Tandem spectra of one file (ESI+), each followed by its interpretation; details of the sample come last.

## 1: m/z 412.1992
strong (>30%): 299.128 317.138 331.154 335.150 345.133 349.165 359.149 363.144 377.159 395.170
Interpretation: Not annotated. tR 269 s.

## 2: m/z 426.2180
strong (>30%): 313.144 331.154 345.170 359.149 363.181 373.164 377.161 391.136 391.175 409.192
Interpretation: Neutral losses: NH3 to 409.192. tR 271 s.

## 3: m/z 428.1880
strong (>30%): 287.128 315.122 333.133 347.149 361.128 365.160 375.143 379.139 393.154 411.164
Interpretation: Likely metal adduct ion. (p = 0.55). tR 254 s.

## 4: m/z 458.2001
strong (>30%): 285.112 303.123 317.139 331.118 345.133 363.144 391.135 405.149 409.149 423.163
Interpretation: C21H32NO10+; most likely C21H28O10 as [M+NH4]+. No structure assigned. (p = 0.95). tR 258 s.
Fragment ions: 409.149 C20H25O9+; 363.144 C19H23O7+; 345.133 C19H21O6+; 331.118 C18H19O6+; 317.139 C18H21O5+

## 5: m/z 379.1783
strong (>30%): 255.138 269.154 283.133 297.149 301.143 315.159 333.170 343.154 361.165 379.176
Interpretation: Likely calcium adduct ion: CaC16H34NO4Cl+. (p = 0.53). tR 255 s.

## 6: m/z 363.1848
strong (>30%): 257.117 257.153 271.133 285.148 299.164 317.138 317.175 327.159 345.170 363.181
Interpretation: Likely calcium adduct ion: CaC16H34NO3Cl+. (p = 0.64). tR 264 s.

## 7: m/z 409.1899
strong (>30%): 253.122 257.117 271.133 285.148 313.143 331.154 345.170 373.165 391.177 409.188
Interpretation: Likely calcium adduct ion: CaC17H36NO5Cl+. (p = 0.80). tR 264 s.

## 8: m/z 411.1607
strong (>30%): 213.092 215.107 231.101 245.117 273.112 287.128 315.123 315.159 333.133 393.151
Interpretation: Likely calcium adduct ion: CaC15H33NO7S+. (p = 0.72). tR 256 s.

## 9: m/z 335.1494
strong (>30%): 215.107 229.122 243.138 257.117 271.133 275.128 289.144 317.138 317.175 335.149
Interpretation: C18H23O6+; most likely C18H22O6 as [M+H]+. No structure assigned. (p = 0.74). tR 264 s.
Fragment ions: 335.149 precursor; 317.138 C18H21O5+; 289.144 C17H21O4+; 275.128 C16H19O4+; 271.133 C17H19O3+; 257.117 C16H17O3+; 243.138 C16H19O2+; 229.122 C15H17O2+; 215.107 C14H15O2+

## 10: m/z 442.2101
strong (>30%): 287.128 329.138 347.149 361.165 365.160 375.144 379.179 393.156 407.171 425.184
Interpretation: Neutral losses: NH3 to 425.184. tR 264 s.

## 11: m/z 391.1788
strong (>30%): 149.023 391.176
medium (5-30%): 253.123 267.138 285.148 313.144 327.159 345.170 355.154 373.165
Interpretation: Not annotated. tR 252 s.

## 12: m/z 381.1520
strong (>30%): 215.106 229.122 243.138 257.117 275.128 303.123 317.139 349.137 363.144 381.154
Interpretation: C19H25O8+; most likely C19H24O8 as [M+H]+. No structure assigned. (p = 0.92). tR 252 s.
Fragment ions: 381.154 precursor; 363.144 C19H23O7+; 317.139 C18H21O5+; 303.123 C17H19O5+; 275.128 C16H19O4+; 257.117 C16H17O3+; 243.138 C16H19O2+; 229.122 C15H17O2+; 215.106 C14H15O2+

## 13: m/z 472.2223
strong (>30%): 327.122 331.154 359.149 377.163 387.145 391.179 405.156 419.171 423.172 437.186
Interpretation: Tentative composition C28H30N3O4+. (p = 0.53). tR 257 s.
Fragment ions: 437.186 C28H25N2O3+; 423.172 C27H23N2O3+; 377.163 C23H23NO4+•; 327.122 C17H17N3O4+•

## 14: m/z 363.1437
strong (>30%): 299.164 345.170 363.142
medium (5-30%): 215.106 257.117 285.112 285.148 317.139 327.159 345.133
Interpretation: C19H23O7+; most likely C19H22O7 as [M+H]+. No structure assigned. (p = 0.90). tR 250 s.
Fragment ions: 363.142 precursor; 345.133 C19H21O6+; 317.139 C18H21O5+; 285.148 C18H21O3+; 285.112 C17H17O4+; 257.117 C16H17O3+; 215.106 C14H15O2+

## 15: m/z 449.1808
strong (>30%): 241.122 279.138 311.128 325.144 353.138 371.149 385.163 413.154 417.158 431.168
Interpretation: Likely calcium adduct ion: CaC17H33N2O9+. (p = 0.59). tR 250 s.

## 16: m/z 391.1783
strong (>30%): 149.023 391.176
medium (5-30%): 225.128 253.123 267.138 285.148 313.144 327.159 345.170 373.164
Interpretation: No annotation. tR 261 s.

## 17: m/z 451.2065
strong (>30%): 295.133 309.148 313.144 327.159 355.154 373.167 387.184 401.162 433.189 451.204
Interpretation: [M+NH4]+ of C22H27NO8, probably COC(=O)C1CC(OC(N)=O)C(=O)C2C1(C)CCC1C(=O)OC(c3ccoc3)CC12C. (p = 0.71). tR 265 s.
Fragment ions: 451.204 precursor; 355.154 C21H23O5+; 327.159 C20H23O4+; 313.144 C19H21O4+; 309.148 C20H21O3+; 295.133 C19H19O3+
Candidates for C22H27NO8 [M+NH4]+, with the chance of each: COC(=O)C1CC(OC(N)=O)C(=O)C2C1(C)CCC1C(=O)OC(c3ccoc3)CC12C (0.71); something else (0.29)

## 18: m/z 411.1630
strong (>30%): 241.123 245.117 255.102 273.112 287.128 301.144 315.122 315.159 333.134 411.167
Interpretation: Likely calcium adduct ion: CaC15H33NO7S+. (p = 0.72). tR 260 s.

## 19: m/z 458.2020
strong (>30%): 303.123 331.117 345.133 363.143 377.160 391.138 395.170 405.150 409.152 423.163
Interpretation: C21H32NO10+; most likely C21H28O10 as [M+NH4]+. No structure assigned. (p = 0.96). tR 252 s.
Fragment ions: 395.170 C20H27O8+; 391.138 C20H23O8+; 377.160 C20H25O7+; 363.143 C19H23O7+; 345.133 C19H21O6+; 331.117 C18H19O6+

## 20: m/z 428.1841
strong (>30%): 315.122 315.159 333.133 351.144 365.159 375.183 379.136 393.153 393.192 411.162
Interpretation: Likely metal adduct ion. (p = 0.55). tR 268 s.

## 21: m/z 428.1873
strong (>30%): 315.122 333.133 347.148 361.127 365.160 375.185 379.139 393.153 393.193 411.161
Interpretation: Likely metal adduct ion. (p = 0.55). tR 260 s.

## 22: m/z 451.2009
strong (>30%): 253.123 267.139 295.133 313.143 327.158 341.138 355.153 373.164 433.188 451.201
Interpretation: Likely calcium adduct ion: CaC17H36N4O5Cl+. (p = 0.51). tR 268 s.

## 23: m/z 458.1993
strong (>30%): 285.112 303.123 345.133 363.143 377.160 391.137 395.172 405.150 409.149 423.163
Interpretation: C21H32NO10+; most likely C21H28O10 as [M+NH4]+. No structure assigned. (p = 0.96). tR 251 s.
Fragment ions: 409.149 C20H25O9+; 391.137 C20H23O8+; 377.160 C20H25O7+; 363.143 C19H23O7+; 345.133 C19H21O6+

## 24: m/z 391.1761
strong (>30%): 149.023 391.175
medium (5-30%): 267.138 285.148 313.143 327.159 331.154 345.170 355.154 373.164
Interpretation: C21H27O7+; most likely C21H26O7 as [M+H]+. No structure assigned. (p = 0.74). tR 270 s.
Fragment ions: 391.175 precursor; 373.164 C21H25O6+; 355.154 C21H23O5+; 345.170 C20H25O5+; 331.154 C19H23O5+; 327.159 C20H23O4+; 313.143 C19H21O4+; 285.148 C18H21O3+; 267.138 C18H19O2+; 149.023 C8H5O3+
Candidates for C21H26O7 [M+H]+, with the chance of each: Salvinorin B, COC(=O)C1CC(O)C(=O)C2C1(C)CCC1C(=O)OC(c3ccoc3)CC12C (0.24); C=C1CC23CC1(O)CCC2C12C=COC(O1)C(C)(C(=O)OC)C2C3C(=O)OC (0.10); CCOC(=O)C1CC(O)CC2C1C1CC3(OC(c4ccoc4)CC23C)C(=O)O1 (0.06); something else (0.60)

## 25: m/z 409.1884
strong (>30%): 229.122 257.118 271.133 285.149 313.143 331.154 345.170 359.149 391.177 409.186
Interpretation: Likely calcium adduct ion: CaC17H36NO5Cl+. A better scan would help confirm this. (p = 0.77). tR 270 s.

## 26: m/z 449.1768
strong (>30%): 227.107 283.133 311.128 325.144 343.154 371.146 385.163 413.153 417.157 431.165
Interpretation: Likely metal adduct ion. (p = 0.62). tR 256 s.

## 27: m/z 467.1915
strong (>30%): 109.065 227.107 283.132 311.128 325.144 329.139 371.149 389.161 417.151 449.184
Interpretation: Composition C23H31O10+; not identified further. A better scan would help confirm this. (p = 0.97). tR 261 s.
Fragment ions: 389.161 C21H25O7+; 371.149 C21H23O6+; 329.139 C19H21O5+; 325.144 C20H21O4+; 283.132 C18H19O3+; 227.107 C15H15O2+; 109.065 C7H9O+

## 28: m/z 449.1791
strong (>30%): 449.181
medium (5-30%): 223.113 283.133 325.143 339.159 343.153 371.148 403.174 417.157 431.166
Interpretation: Likely metal adduct ion. (p = 0.62). tR 259 s.

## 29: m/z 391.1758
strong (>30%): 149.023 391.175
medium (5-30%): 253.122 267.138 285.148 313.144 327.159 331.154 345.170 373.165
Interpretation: C21H27O7+; most likely C21H26O7 as [M+H]+. No structure assigned. (p = 0.74). tR 265 s.
Fragment ions: 391.175 precursor; 373.165 C21H25O6+; 345.170 C20H25O5+; 331.154 C19H23O5+; 327.159 C20H23O4+; 313.144 C19H21O4+; 285.148 C18H21O3+; 267.138 C18H19O2+; 253.122 C17H17O2+; 149.023 C8H5O3+
Candidates for C21H26O7 [M+H]+, with the chance of each: Salvinorin B, COC(=O)C1CC(O)C(=O)C2C1(C)CCC1C(=O)OC(c3ccoc3)CC12C (0.24); C=C1CC23CC1(O)CCC2C12C=COC(O1)C(C)(C(=O)OC)C2C3C(=O)OC (0.10); CCOC(=O)C1CC(O)CC2C1C1CC3(OC(c4ccoc4)CC23C)C(=O)O1 (0.06); something else (0.60)

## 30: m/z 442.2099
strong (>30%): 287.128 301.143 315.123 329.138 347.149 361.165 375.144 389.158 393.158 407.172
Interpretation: Neutral losses: H2O + NH3 to 407.172. tR 258 s.

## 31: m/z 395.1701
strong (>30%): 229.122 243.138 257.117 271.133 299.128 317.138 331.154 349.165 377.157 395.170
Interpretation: C20H27O8+; most likely C20H26O8 as [M+H]+. No structure assigned. (p = 0.96). tR 258 s.
Fragment ions: 395.170 precursor; 349.165 C19H25O6+; 331.154 C19H23O5+; 317.138 C18H21O5+; 299.128 C18H19O4+; 271.133 C17H19O3+; 257.117 C16H17O3+; 243.138 C16H19O2+; 229.122 C15H17O2+

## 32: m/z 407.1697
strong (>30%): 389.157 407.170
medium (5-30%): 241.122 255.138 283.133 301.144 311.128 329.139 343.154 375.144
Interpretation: C21H27O8+; most likely C21H26O8 as [M+H]+. No structure assigned. (p = 0.94). tR 255 s.
Fragment ions: 407.170 precursor; 375.144 C20H23O7+; 343.154 C20H23O5+; 329.139 C19H21O5+; 311.128 C19H19O4+; 301.144 C18H21O4+; 283.133 C18H19O3+; 255.138 C17H19O2+; 241.122 C16H17O2+

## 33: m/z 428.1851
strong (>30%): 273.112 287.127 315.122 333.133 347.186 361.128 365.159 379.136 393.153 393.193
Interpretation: Likely metal adduct ion. (p = 0.55). tR 266 s.

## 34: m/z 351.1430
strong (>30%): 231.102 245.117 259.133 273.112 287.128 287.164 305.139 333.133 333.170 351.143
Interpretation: C18H23O7+; most likely C18H22O7 as [M+H]+. No structure assigned. (p = 0.90). tR 255 s.
Fragment ions: 351.143 precursor; 333.133 C18H21O6+; 305.139 C17H21O5+; 287.128 C17H19O4+; 273.112 C16H17O4+; 259.133 C16H19O3+; 245.117 C15H17O3+; 231.102 C14H15O3+

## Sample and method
Source given for the study: environmental samples
Mass spectrometer: Q Exactive
Material: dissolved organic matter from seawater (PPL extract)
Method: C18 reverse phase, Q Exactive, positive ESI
Extract: solid phase extraction (PPL), methanol
Study: Lab ETNP 2017 and 2018
